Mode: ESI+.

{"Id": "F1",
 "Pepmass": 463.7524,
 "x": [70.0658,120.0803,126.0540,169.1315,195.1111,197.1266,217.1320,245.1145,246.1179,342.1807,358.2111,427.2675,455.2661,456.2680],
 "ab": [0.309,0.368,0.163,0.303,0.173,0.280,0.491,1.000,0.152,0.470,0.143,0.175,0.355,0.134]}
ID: Low-mass fragments fit 120.0803 C8H10N+, 70.0658 C4H8N+. Often a marker: 120.0803 (phenylalanine immonium), 70.0658 (proline immonium); isomers are possible. RT = 249 s

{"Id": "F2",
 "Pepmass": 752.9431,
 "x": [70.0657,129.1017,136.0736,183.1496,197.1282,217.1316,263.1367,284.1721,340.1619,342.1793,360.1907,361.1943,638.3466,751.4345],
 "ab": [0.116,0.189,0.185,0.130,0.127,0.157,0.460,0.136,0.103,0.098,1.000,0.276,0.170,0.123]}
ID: Low-mass fragments fit 70.0657 C4H8N+. RT = 298 s

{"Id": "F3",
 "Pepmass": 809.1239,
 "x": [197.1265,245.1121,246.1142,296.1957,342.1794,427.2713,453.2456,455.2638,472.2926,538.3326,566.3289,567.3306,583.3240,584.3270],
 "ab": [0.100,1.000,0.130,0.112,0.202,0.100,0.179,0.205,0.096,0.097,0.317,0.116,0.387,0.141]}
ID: No confident match or formula. RT = 299 s

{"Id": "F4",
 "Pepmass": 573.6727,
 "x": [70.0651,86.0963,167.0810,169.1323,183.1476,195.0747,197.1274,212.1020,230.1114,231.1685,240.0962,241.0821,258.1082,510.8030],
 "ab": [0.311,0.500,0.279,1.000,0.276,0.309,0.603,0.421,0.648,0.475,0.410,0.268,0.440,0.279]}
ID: Low-mass fragments fit 86.0963 C5H12N+, 70.0651 C4H8N+. Often a marker: 86.0963 (leucine or isoleucine immonium), 70.0651 (proline immonium); isomers are possible. RT = 290 s

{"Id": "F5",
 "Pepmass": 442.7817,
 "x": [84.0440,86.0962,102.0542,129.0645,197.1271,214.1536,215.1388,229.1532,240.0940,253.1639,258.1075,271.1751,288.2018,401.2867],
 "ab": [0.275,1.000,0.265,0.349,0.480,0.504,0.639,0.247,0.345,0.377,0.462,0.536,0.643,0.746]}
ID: Low-mass fragments fit 102.0542 C4H8NO2+, 86.0962 C5H12N+, 84.0440 C4H6NO+. Often a marker: 86.0962 (leucine or isoleucine immonium), 84.0440 (glutamate or glutamine fragment); isomers are possible. RT = 253 s

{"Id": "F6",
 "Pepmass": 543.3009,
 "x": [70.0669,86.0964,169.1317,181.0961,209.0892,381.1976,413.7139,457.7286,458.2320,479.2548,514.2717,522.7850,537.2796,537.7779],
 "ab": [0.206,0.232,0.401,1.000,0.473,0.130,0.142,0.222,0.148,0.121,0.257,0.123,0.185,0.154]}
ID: Low-mass fragments fit 86.0964 C5H12N+. Often a marker: 86.0964 (leucine or isoleucine immonium); isomers are possible. RT = 292 s

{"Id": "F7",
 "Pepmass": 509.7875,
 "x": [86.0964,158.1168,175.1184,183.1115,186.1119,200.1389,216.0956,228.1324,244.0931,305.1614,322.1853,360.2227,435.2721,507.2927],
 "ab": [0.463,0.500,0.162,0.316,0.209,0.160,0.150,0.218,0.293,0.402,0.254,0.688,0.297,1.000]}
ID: Low-mass fragments fit 86.0964 C5H12N+. Often a marker: 86.0964 (leucine or isoleucine immonium); isomers are possible. RT = 254 s

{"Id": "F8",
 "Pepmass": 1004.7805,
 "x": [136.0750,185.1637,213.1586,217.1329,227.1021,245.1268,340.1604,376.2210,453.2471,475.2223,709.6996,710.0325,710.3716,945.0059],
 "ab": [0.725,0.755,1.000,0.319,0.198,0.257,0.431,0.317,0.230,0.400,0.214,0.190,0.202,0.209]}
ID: Unknown. RT = 315 s

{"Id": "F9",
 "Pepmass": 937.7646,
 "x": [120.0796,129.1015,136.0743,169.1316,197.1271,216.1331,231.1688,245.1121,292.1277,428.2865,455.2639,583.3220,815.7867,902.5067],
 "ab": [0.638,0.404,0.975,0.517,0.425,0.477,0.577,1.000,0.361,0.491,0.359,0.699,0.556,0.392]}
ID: No confident match or formula. RT = 307 s

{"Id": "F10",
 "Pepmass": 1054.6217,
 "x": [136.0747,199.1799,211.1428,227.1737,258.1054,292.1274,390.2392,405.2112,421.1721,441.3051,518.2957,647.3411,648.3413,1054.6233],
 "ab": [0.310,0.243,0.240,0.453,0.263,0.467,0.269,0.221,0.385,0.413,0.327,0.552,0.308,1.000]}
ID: Unassigned. RT = 305 s

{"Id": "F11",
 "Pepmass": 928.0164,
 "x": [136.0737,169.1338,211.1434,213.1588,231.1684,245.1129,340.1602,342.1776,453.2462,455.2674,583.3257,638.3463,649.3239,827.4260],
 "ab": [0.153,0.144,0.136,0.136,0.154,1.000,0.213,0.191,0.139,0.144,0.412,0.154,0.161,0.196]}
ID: No annotation. RT = 320 s

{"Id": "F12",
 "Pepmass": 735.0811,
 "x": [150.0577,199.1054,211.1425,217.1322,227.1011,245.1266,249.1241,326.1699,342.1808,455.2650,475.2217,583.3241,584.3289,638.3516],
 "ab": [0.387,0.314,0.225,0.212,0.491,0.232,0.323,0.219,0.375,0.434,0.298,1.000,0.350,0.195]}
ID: No annotation. RT = 312 s

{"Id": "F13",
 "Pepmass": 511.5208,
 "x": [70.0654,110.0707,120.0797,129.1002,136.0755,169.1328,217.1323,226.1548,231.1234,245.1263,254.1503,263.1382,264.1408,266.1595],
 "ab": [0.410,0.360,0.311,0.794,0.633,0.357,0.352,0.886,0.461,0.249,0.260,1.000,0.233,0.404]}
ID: Low-mass fragments fit 110.0707 C5H8N3+, 70.0654 C4H8N+. Often a marker: 110.0707 (histidine immonium), 70.0654 (proline immonium); isomers are possible. RT = 237 s

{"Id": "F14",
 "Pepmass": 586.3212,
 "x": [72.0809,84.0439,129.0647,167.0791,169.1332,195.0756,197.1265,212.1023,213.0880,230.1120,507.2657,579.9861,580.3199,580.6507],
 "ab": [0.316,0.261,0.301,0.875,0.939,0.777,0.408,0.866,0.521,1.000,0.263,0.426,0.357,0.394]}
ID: Low-mass fragments fit 84.0439 C4H6NO+, 72.0809 C4H10N+. Often a marker: 84.0439 (glutamate or glutamine fragment); isomers are possible. RT = 291 s

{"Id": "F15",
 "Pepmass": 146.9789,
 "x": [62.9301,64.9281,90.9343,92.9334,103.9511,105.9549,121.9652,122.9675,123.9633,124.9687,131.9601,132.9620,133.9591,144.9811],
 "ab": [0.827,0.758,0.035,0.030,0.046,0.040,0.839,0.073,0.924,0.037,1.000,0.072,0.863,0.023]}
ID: Reads as inorganic or metal-containing ion. RT = 592 s

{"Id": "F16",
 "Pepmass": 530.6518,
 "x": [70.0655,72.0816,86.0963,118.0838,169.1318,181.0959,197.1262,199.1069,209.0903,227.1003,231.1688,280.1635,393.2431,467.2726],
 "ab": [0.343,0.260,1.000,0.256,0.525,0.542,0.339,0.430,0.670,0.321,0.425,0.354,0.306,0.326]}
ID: Low-mass fragments fit 86.0963 C5H12N+, 72.0816 C4H10N+, 70.0655 C4H8N+. Often a marker: 86.0963 (leucine or isoleucine immonium), 70.0655 (proline immonium); isomers are possible. RT = 292 s

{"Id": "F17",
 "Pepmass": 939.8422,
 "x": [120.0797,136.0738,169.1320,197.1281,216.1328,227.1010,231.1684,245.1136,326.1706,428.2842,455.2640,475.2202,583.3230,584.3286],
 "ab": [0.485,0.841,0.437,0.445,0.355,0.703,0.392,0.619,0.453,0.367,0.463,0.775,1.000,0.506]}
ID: Unassigned. RT = 309 s

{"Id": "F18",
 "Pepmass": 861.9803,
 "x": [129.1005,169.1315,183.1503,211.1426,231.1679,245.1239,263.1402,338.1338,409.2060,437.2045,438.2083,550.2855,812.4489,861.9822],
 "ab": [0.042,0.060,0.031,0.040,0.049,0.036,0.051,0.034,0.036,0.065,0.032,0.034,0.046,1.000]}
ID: No confident match or formula. RT = 309 s

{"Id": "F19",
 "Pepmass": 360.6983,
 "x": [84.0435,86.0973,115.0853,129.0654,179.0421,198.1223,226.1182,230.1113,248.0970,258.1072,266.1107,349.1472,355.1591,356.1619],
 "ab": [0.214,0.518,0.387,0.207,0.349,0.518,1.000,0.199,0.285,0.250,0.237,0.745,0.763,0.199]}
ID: Low-mass fragments fit 129.0654 C5H9N2O2+, 86.0973 C5H12N+. Often a marker: 86.0973 (leucine or isoleucine immonium); isomers are possible. RT = 233 s

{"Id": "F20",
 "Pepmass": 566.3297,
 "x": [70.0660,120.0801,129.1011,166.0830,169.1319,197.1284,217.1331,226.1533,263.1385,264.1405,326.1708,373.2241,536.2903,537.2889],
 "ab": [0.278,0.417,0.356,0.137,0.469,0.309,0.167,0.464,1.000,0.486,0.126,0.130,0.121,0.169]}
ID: Low-mass fragments fit 120.0801 C8H10N+, 70.0660 C4H8N+. Often a marker: 120.0801 (phenylalanine immonium), 70.0660 (proline immonium); isomers are possible. RT = 252 s

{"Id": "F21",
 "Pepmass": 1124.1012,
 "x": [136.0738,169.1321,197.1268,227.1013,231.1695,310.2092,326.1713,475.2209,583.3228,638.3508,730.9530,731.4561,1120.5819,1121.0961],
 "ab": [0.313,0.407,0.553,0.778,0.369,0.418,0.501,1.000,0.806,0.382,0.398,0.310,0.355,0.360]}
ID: Unassigned. RT = 314 s

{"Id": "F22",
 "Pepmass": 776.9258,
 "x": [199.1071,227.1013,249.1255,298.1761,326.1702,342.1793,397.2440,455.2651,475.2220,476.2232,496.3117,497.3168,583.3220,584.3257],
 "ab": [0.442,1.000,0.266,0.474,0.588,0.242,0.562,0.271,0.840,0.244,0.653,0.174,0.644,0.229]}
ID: No confident match or formula. RT = 297 s

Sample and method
Source given for the study: food metagenome
Mass spectrometer: maXis
Setting: solid material, frozen
Material: Cheese_cow_semi_hard_or_soft
Method: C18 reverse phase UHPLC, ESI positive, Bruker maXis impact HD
Extract: ethanol-water (19:1)
Data set: GFOP - Food - Beverage - Data set 1
Keywords: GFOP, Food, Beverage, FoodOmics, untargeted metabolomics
